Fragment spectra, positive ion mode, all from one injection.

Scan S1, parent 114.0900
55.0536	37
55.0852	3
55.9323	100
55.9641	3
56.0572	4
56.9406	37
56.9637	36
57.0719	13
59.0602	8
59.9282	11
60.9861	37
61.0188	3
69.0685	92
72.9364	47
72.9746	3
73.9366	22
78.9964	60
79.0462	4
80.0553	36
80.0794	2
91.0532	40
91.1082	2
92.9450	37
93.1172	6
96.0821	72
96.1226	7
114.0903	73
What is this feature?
Best ion formula, uncertain: C6H12NO+. Much of the strong signal is not assigned to this ion. It comes off at 1130 s.

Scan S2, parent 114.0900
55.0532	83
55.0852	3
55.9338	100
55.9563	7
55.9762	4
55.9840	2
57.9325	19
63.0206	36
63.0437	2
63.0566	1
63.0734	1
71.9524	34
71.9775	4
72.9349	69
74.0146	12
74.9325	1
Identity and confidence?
The ion is C6H12NO+. A better scan would help confirm this. Much of the strong signal is not assigned to this ion. It comes off at 1131 s.

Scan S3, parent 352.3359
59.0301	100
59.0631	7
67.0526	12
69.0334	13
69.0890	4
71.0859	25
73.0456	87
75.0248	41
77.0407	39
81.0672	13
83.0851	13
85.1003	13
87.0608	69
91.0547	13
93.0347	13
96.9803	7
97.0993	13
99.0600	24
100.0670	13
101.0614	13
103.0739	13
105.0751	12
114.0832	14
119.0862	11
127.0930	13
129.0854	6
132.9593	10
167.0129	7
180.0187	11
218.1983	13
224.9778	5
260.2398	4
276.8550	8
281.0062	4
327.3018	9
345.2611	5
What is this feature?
Small ions: 97.0993 C7H13+, 85.1003 C6H13+, 83.0851 C6H11+, 71.0859 C5H11+, 69.0334 C4H5O+. It comes off at 1134 s.

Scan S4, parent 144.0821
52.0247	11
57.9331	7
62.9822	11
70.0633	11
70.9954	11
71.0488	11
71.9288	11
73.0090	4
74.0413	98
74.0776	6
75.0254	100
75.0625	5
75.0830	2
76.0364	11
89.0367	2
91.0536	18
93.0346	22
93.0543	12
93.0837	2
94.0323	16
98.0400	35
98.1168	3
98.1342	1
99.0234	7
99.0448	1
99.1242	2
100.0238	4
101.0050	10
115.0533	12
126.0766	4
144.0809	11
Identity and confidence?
Precursor loses C2H6O to 98.0400. Small ions: 91.0536 C7H7+. Often a marker: 91.0536 (benzyl or tropylium); isomers are possible. It comes off at 1135 s.

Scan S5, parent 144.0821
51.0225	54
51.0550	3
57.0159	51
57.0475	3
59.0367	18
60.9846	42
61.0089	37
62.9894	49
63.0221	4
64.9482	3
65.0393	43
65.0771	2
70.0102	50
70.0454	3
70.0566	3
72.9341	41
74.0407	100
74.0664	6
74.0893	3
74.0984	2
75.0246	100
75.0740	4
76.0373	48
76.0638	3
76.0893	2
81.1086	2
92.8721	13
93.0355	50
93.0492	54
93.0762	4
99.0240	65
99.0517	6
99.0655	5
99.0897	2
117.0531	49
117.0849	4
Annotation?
Precursor loses C2H7N to 99.0240. Small ions: 51.0225 C4H3+. It comes off at 1135 s.

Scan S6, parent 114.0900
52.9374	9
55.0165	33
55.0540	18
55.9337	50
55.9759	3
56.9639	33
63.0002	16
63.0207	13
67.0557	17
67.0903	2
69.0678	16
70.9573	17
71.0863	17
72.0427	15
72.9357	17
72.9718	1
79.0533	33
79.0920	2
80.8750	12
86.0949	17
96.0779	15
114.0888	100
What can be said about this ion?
Precursor loses CO to 86.0949, H2O + NH3 to 79.0533, CH3NO to 69.0678, C3H9N to 55.0165. Small ions: 86.0949 C5H12N+, 72.0427 C3H6NO+, 55.0540 C4H7+, 55.0165 C3H3O+. Often a marker: 86.0949 (leucine or isoleucine immonium); isomers are possible. It comes off at 1136 s.

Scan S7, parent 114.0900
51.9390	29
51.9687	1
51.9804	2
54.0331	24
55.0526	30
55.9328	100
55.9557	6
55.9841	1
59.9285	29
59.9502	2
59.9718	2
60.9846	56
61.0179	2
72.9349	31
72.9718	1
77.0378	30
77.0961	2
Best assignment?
Likely inorganic or metal-containing ion. (p = 0.80). It comes off at 1136 s.

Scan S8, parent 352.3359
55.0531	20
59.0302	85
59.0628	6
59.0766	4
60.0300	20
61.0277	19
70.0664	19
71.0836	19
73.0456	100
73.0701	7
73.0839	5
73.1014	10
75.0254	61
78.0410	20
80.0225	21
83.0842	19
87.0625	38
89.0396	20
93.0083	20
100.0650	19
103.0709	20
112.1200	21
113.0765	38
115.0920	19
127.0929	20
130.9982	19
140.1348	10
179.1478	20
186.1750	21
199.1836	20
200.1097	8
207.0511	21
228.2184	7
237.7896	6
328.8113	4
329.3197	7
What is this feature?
Small ions: 83.0842 C6H11+, 73.1014 C5H13+, 61.0277 C2H5O2+, 55.0531 C4H7+. It comes off at 1138 s.

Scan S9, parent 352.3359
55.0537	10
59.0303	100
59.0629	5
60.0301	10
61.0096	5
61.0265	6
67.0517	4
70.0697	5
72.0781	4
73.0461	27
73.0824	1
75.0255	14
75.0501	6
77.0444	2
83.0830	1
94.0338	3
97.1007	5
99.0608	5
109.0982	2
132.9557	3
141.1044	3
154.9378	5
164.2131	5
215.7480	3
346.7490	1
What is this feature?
Small ions: 97.1007 C7H13+, 55.0537 C4H7+. It comes off at 1139 s.

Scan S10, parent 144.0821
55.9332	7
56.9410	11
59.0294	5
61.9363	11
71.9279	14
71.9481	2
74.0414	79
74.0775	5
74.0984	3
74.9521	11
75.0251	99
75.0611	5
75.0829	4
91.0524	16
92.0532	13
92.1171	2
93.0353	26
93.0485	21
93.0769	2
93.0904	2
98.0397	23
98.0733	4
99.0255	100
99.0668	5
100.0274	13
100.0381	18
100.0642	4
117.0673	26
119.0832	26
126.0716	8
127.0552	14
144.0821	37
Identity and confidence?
Precursor loses NH3 to 127.0552, C2H7N to 99.0255, C2H6O to 98.0397. It comes off at 1139 s.

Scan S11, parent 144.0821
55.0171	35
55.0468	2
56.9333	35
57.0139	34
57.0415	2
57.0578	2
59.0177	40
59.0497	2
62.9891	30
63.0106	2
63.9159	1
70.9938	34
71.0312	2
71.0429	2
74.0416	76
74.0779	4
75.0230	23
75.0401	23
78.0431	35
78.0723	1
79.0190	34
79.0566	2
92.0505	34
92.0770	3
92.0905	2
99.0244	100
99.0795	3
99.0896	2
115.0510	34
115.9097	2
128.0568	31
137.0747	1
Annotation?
Precursor loses C2H7N to 99.0244. It comes off at 1140 s.

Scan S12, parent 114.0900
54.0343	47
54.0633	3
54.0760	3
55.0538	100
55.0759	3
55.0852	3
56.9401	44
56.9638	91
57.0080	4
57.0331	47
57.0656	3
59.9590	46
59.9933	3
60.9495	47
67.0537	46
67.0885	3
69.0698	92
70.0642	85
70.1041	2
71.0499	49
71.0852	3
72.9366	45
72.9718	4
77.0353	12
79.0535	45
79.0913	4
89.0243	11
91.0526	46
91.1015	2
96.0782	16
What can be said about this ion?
Ion C6H12NO+, likely [M+H]+ of C6H11NO; structure open. (p = 0.90). It comes off at 1140 s.
Annotated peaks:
54.0343 C3H4N+ loss of C3H8O
55.0538 C4H7+ loss of C2H5NO
57.0331 C3H5O+ loss of C3H7N
67.0537 C5H7+ loss of CH5NO
69.0698 C5H9+ loss of CH3NO
70.0642 C4H8N+ loss of C2H4O
79.0535 C6H7+ loss of H2O + NH3

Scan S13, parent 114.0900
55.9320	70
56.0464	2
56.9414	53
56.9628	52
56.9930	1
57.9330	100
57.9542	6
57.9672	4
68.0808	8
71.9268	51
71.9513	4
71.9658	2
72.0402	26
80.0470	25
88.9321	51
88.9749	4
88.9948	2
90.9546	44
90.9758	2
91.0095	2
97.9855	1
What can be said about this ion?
The ion is C6H12NO+. A better scan would help confirm this. Much of the strong signal is not assigned to this ion. It comes off at 1141 s.

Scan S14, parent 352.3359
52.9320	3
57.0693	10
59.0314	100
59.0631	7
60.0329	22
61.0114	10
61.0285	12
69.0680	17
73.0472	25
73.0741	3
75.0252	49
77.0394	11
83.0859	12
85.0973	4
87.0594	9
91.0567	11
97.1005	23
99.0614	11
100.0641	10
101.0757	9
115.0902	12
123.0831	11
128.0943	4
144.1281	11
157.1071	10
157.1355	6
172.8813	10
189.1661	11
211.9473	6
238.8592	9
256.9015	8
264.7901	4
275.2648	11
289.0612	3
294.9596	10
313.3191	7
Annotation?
Small ions: 97.1005 C7H13+, 83.0859 C6H11+, 61.0285 C2H5O2+, 57.0693 C4H9+. It comes off at 1143 s.

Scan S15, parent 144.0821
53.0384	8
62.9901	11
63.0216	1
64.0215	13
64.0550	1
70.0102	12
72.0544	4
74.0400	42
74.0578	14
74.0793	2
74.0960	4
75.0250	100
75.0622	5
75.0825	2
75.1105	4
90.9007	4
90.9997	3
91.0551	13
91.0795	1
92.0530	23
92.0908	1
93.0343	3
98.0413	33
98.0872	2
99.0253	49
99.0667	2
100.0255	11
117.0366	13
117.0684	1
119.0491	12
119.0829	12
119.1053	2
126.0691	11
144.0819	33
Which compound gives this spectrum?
Precursor loses C2H7N to 99.0253, C2H6O to 98.0413. Small ions: 53.0384 C4H5+. It comes off at 1144 s.

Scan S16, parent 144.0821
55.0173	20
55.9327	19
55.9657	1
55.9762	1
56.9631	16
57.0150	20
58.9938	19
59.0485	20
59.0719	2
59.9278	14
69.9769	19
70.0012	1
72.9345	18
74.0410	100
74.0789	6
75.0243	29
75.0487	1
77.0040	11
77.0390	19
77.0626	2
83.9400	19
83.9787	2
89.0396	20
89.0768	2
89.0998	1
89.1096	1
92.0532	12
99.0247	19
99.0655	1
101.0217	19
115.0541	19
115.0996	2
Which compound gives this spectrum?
Precursor loses C2H7N to 99.0247. Small ions: 115.0541 C9H7+. It comes off at 1144 s.

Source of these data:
Species: Brachypodium distachyon
Mass spectrometer: 6520 Quadrupole Time-of-Flight LC/MS
Preparation in this study: Nutrient solution centrifuged, 1.6 mL dried and redissolved in 100 uL water; 20 uL injected on C18 (Hypersil Gold AQ) column, water/acetonitrile formic acid gradient, Agilent 6520 qTOF, positive mode, m/z 100-1500.
Run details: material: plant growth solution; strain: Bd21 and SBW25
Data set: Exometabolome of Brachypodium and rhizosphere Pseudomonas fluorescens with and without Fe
